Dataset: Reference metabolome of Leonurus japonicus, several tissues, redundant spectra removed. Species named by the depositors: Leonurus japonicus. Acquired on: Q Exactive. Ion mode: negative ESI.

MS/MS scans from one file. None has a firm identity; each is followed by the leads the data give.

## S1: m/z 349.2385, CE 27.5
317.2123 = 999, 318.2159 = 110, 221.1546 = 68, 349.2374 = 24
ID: Ion C21H33O4-, likely [M-H]- of C21H34O4; structure open. (p = 0.86).
Peaks:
  349.2374 C21H33O4- precursor
  317.2123 C20H29O3-
  221.1546 C14H21O2-

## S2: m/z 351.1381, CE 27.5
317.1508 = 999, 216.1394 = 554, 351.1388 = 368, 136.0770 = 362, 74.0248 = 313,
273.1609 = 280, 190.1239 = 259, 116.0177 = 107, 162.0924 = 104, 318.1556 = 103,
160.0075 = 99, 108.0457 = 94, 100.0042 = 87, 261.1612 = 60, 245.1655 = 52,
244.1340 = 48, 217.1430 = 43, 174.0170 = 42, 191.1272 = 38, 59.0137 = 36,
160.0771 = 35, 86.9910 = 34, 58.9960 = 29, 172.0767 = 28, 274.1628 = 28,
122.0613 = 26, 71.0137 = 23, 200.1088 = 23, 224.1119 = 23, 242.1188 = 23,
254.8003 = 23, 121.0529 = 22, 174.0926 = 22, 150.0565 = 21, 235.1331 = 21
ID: Mass differences fit H2S to 317.1508. Ranked ion formulas (unconfirmed): C17H23N2O4S-, score 0.69. The first would be C17H24N2O4S as [M-H]-. Assuming C17H23N2O4S-: main product ions: 317.1508 C17H21N2O4-, 273.1609 C16H21N2O2-, 261.1612 C15H21N2O2-, 245.1655 C15H21N2O-, 244.1340 C15H18NO2-, 216.1394 C14H18NO-, 190.1239 C12H16NO-, 162.0924 C10H12NO-, 160.0075 C5H6NO3S-, 136.0770 C8H10NO-, 116.0177 C4H6NOS-, 108.0457 C6H6NO-, 100.0042 C3H2NO3-, 74.0248 C2H4NO2-. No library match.

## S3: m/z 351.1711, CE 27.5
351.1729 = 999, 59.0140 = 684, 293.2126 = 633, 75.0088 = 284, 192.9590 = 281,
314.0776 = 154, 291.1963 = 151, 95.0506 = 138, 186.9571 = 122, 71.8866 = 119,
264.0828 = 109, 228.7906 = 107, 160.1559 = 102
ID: Fragments with one fitting formula: 95.0506 C6H7O-, 75.0088 C2H3O3-, 59.0140 C2H3O2-. Formula: undetermined. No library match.
